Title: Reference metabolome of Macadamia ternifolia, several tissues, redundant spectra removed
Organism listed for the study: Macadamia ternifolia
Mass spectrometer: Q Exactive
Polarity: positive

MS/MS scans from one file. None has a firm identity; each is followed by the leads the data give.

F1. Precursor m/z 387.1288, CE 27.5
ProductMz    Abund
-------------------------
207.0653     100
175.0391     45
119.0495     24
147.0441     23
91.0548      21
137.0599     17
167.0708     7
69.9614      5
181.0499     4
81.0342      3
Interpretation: [M+H]+ of C17H22O10; probably Sinapoylhexoside, COc1cc(C=CC(=O)OC2OC(CO)C(O)C(O)C2O)cc(OC)c1O or a near isomer. Likely class: Cinnamic acids and derivatives. (p = 0.74).
Possible structures for C17H22O10 [M+H]+ (probability): COc1cc(C=CC(=O)OCC2OC(O)C(O)C(O)C2O)cc(OC)c1O (0.11); Sinapoylhexoside, COc1cc(C=CC(=O)OC2OC(CO)C(O)C(O)C2O)cc(OC)c1O (0.10); not listed (0.79)
Fragment ions: m/z 91.0548 C7H7+; m/z 119.0495 C8H7O+; m/z 137.0599 C8H9O2+; m/z 147.0441 C9H7O2+; m/z 167.0708 C9H11O3+; m/z 175.0391 C10H7O3+; m/z 207.0653 C11H11O4+

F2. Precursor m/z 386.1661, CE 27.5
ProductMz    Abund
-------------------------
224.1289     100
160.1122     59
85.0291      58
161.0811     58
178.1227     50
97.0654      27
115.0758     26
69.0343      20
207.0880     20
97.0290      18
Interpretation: Formula candidates: C14H28NO11+ (score 0.80, explains 87%). Assuming C14H28NO11+: main product ions: 224.1289 C12H18NO3+, 178.1227 C11H16NO+, 161.0811 C7H13O4+, 160.1122 C11H14N+, 115.0758 C6H11O2+, 97.0654 C6H9O+, 97.0290 C5H5O2+, 85.0291 C4H5O2+, 69.0343 C4H5O+. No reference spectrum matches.

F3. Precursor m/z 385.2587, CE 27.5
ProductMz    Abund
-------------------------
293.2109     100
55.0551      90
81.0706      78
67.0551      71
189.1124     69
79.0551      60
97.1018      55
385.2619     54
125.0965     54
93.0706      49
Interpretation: Fragments with one fitting formula: 125.0965 C8H13O+, 97.1018 C7H13+, 93.0706 C7H9+, 81.0706 C6H9+. No formula scored well. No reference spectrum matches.
